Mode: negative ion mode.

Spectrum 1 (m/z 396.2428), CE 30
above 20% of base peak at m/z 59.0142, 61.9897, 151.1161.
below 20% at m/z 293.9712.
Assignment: Tentative composition C22H35O6-. What was isolated is the M+1 isotope of that ion. The spectrum may be mixed. It comes off at 76 s.

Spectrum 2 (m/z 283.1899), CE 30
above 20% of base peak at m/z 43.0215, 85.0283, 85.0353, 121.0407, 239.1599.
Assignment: Tentative composition C16H27O4-. The spectrum may be mixed. It comes off at 77 s.

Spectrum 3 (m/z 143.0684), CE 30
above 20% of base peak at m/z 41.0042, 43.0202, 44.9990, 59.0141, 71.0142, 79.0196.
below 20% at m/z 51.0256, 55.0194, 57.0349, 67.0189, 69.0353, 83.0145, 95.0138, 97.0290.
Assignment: Small ions: 71.0142 C3H3O2-. Formula: undetermined. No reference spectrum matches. The spectrum may be mixed. It comes off at 78 s.

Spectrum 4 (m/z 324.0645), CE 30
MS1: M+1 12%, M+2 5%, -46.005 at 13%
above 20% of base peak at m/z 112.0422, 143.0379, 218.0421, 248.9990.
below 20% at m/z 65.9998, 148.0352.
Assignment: Candidate ion formulas, none certain: C15H12F2NO5- (score 0.62, explains 100%). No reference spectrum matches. It comes off at 81 s.

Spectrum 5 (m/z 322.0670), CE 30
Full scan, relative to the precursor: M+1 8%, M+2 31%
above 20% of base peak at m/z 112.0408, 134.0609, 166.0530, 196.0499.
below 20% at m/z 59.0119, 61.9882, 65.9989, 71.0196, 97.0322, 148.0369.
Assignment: Candidate ion formulas, none certain: C13H12N3O7- (score 0.65, explains 86%). Assuming C13H12N3O7-: assigned ions: 196.0499 C11H6N3O-, 148.0369 C3H6N3O4-, 134.0609 C8H8NO-, 112.0408 C5H6NO2-, 65.9989 C3NO-. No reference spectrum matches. It comes off at 82 s.

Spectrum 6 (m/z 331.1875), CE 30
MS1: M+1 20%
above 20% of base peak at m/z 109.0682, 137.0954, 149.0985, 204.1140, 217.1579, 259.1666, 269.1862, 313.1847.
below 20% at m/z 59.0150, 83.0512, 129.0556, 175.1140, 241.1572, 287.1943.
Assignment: The ion is C20H27O4-. This scan alone may not settle the call. It comes off at 82 s.

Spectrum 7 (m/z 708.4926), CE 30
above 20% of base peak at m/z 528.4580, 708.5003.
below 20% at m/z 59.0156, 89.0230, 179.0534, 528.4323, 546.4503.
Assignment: Precursor loses C6H12O6 to 528.4323. Small ions: 89.0230 C3H5O3-. Commonly read as 89.0230 (lactate), though other structures fit. Formula: undetermined. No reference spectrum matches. It comes off at 87 s.

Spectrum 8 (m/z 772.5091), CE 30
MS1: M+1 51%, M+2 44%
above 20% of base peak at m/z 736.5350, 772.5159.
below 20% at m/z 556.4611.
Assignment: Probably HexCer 36:4;O3, C42H75NO9, as [M+Cl]-. This ion alone may not settle the call. It comes off at 87 s.
Annotated peaks: 736.5350 = C42H74NO9- loss of HCl; 772.5159 = precursor

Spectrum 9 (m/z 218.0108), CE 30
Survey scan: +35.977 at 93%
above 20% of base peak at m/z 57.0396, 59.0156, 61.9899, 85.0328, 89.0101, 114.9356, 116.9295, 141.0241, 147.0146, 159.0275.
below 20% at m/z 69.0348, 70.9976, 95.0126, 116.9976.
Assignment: Formula: undetermined. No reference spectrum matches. It comes off at 87 s.

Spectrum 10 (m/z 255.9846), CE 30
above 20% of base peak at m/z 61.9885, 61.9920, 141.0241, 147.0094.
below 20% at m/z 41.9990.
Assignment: Candidate ion formulas, none certain: C10H7ClNO3S- (score 0.14, explains 100%). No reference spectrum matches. The spectrum may be mixed. It comes off at 88 s.

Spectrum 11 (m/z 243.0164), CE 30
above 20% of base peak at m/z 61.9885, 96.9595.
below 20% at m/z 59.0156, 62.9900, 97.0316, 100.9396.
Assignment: The ion is C6H11O8S-. This scan alone may not settle the call. Much of the strong signal is not assigned to this ion. It comes off at 89 s.

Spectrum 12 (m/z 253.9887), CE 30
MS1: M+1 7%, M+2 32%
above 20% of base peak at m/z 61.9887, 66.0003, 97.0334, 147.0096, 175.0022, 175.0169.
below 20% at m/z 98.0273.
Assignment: Candidate ion formulas, none certain: C7H9ClNO5S- (score 0.38, explains 79%). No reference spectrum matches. It comes off at 90 s.

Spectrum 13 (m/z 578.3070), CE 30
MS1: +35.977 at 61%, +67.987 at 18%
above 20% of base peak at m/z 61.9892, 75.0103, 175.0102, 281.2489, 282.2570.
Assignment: Tentative composition C25H48F3NO8P-. This ion alone may not settle the call. It comes off at 91 s.
Annotated peaks: 281.2489 = C18H33O2-

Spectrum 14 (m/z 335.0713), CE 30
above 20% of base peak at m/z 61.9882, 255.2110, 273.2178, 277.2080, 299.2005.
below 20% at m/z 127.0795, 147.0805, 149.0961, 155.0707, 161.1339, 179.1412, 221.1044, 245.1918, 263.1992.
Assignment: Formula: undetermined. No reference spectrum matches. The spectrum may be mixed. It comes off at 92 s.

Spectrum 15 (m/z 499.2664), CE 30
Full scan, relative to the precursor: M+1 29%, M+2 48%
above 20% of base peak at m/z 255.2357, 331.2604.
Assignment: Tentative composition C22H44O10P-. This ion alone may not settle the call. It comes off at 92 s.

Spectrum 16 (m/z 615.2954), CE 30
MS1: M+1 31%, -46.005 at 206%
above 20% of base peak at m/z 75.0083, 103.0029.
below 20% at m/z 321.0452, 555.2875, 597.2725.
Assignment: Small ions: 103.0029 C3H3O4-, 75.0083 C2H3O3-. Formula: undetermined. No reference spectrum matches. It comes off at 93 s.

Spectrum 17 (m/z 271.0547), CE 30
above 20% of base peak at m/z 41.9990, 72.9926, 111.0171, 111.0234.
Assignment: Likely inorganic or metal-containing ion. This scan alone may not settle the call. The spectrum may be mixed. It comes off at 94 s.

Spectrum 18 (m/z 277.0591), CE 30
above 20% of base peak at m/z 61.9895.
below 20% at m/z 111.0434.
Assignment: The ion is C10H14ClN2O5-. This ion alone may not settle the call. The spectrum may be mixed. It comes off at 97 s.
Annotated peaks: 111.0434 = C6H7O2-

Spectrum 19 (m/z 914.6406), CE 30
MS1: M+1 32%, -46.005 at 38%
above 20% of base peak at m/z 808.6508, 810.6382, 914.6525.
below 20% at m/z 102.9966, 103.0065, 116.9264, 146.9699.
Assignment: Tentative composition C50H93NO11P-. This ion alone may not settle the call. It comes off at 97 s.

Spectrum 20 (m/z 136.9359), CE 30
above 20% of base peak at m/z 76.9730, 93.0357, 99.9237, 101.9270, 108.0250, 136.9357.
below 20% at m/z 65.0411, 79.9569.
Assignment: Likely inorganic or metal-containing ion. The spectrum may be mixed. It comes off at 97 s.

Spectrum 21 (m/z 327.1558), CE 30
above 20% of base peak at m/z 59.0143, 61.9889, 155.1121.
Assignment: Tentative composition C18H24NaO4-. This ion alone may not settle the call. Much of the strong signal is not assigned to this ion. The spectrum may be mixed. It comes off at 98 s.

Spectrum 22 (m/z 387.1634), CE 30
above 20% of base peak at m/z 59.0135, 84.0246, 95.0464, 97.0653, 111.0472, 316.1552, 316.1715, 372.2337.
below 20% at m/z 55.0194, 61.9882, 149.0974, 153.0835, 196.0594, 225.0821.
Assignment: Small ions: 59.0135 C2H3O2-, 55.0194 C3H3O-. Formula: undetermined. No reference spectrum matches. It comes off at 98 s.

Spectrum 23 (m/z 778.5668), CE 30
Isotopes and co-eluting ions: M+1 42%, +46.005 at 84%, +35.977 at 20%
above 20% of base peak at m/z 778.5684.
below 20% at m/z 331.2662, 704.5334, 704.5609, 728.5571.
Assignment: Tentative composition C45H81NO7P-. This ion alone may not settle the call. It comes off at 98 s.
Annotated peaks: 331.2662 = C22H35O2-; 704.5334 = C42H75NO5P- loss of C3H6O2; 728.5571 = C41H79NO7P- loss of C4H2; 778.5684 = precursor

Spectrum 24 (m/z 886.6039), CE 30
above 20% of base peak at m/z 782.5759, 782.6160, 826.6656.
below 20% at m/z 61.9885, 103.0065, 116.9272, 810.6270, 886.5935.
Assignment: Tentative composition C48H89NO11P-. This ion alone may not settle the call. The spectrum may be mixed. It comes off at 100 s.

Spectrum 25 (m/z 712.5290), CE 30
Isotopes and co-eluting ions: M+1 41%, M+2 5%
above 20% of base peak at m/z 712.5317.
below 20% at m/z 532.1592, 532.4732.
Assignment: Probably HexCer 34:2;O3, C40H75NO9, as [M-H]-. This scan alone may not settle the call. It comes off at 102 s.
Annotated peaks: 532.4732 = C34H62NO3-; 712.5317 = precursor

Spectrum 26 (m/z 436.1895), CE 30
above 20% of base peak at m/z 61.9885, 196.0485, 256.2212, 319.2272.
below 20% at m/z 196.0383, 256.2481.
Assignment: Candidate ion formulas, none certain: C22H31NO6P- (score 0.23, explains 92%); C21H30N3O5S- (score 0.09, explains 92%). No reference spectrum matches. The spectrum may be mixed. It comes off at 106 s.

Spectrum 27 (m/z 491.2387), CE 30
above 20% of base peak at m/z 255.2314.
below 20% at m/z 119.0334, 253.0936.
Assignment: Candidate ion formulas, none certain: C25H35N2O8- (score 0.10, explains 92%). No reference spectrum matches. The spectrum may be mixed. It comes off at 107 s.

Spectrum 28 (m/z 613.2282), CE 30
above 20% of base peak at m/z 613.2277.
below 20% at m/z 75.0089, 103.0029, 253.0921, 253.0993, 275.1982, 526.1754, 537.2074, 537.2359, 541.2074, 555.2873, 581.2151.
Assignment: Small ions: 103.0029 C3H3O4-, 75.0089 C2H3O3-. Formula: undetermined. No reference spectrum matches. The spectrum may be mixed. It comes off at 107 s.

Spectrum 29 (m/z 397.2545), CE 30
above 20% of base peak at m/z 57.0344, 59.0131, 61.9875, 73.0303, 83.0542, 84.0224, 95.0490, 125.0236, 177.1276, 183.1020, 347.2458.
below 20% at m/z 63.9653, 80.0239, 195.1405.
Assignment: Small ions: 80.0239 C3H2N3-, 73.0303 C3H5O2-, 59.0131 C2H3O2-, 57.0344 C3H5O-. Candidate ion formulas, none certain: C18H33N6O4- (score 0.10, explains 77%). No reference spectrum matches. The spectrum may be mixed. It comes off at 108 s.

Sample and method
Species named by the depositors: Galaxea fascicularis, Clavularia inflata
Acquired on: ABI Sciex 6600 TripleTOF
Time: 72 h
Method: HILIC, negative mode
Material: whole coral holobiont
Treatment: heat stress (33 °C)
Sample: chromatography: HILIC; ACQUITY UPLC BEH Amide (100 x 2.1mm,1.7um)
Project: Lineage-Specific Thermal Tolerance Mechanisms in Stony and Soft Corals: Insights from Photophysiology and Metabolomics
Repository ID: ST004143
